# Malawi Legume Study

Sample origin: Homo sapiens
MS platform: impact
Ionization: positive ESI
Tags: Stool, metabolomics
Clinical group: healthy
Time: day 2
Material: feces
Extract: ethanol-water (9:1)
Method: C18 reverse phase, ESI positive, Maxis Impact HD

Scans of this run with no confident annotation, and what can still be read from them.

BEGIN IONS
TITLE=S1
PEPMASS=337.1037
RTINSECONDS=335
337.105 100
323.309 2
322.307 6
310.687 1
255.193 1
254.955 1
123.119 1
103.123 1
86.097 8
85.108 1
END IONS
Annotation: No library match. No confident formula. Small ions: 103.123 C5H15N2+, 86.097 C5H12N+.

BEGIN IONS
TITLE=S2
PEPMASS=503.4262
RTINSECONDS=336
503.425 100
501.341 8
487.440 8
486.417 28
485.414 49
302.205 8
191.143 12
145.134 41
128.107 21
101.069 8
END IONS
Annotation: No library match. No confident formula. Precursor loses H2O to 485.414. Small ions: 128.107 C7H14NO+.

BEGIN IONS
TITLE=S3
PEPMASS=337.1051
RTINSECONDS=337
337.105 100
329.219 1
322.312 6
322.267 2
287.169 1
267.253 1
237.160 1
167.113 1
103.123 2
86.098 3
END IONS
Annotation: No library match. No confident formula. Small ions: 103.123 C5H15N2+, 86.098 C5H12N+.

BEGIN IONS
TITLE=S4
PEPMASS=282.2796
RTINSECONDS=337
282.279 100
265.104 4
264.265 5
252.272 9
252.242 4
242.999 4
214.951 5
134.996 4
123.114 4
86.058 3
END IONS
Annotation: Tentative composition C18H36NO+.

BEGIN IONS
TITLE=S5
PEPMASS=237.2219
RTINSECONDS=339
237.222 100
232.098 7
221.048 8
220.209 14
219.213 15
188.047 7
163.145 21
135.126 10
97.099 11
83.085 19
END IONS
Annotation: Tentative composition C16H29O+.

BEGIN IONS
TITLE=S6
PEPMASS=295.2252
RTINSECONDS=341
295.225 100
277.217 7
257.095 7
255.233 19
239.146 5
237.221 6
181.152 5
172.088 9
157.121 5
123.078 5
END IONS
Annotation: Tentative composition C18H31O3+. A better scan would help confirm this.

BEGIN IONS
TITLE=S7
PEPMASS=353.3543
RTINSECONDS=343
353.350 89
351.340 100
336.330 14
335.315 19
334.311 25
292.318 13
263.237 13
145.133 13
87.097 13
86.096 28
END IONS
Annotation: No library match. No confident formula. Precursor loses NH3 to 336.330. Small ions: 86.096 C5H12N+.

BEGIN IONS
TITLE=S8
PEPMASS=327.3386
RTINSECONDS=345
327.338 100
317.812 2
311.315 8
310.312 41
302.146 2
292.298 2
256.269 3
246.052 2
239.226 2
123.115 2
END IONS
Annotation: C20H43N2O+; most likely C20H42N2O as [M+H]+. No structure assigned.
Peaks: m/z 310.312 C20H40NO+ (NH3 lost); m/z 327.338 C20H43N2O+ (precursor)
Structure candidates for C20H42N2O [M+H]+, most likely first: N-(2-aminoethyl)octadecanamide, CCCCCCCCCCCCCCCCCC(=O)NCCN: 14%; 4-amino-N-hexadecylbutanamide, CCCCCCCCCCCCCCCCNC(=O)CCCN: 4%; N-(12-aminododecyl)octanamide, CCCCCCCC(=O)NCCCCCCCCCCCCN: 3%; other: 79%
